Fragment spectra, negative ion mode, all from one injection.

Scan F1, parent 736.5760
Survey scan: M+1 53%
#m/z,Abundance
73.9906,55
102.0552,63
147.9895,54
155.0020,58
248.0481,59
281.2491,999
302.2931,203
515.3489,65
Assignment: Ion formula probably C43H78NO8-. A better scan would help confirm this. Eluted at 937 s. CE 40.
Fragment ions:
- 281.2491 = C18H33O2-
- 147.9895 = C3H2NO6-

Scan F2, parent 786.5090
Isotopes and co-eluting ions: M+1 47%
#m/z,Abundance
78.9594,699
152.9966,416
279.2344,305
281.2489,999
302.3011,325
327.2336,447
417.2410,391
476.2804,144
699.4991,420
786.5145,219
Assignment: Likely formula C45H74NO8P ([M-H]-, ion C45H73NO8P-). Class: Glycerophospholipids. Eluted at 935 s. CE 40.
Possible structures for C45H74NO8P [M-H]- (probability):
- CCC=CCC=CCC=CCC=CCC=CCC=CCCC(=O)NCCOP(=O)(O)OCC(O)COC(=O)CCCCCCCC=CC=CCCCCCC 18%
- CCC=CCC=CCC=CCC=CCC=CCC=CCC=CCCCC(=O)NCCOP(=O)(O)OCC(O)COC(=O)CCCCCCCC=CCCCC 4%
- not listed 78%
Fragment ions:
- 786.5145 = C45H73NO8P- (precursor)
- 476.2804 = C23H43NO7P-
- 417.2410 = C21H38O6P-
- 327.2336 = C22H31O2-
- 281.2489 = C18H33O2-
- 279.2344 = C18H31O2-
- 152.9966 = C3H6O5P-
- 78.9594 = O3P-

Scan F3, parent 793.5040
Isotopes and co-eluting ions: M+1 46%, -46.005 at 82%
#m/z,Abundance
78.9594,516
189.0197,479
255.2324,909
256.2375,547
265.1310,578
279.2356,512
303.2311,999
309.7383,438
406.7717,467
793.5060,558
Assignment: Ion formula probably C44H74O10P-. Eluted at 934 s. CE 40.

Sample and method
Species: Mus musculus
MS platform: Thermo Q Exactive HF hybrid Orbitrap
Genotype: FMR1 knockout
Material: anterior cingulate cortex
This injection: sample source: Anterior Cingulate Cortex; chromatography: Reversed phase; Thermo Hypersil GOLD aQ (100 x 2.1mm,1.9um); treatment: KO
Data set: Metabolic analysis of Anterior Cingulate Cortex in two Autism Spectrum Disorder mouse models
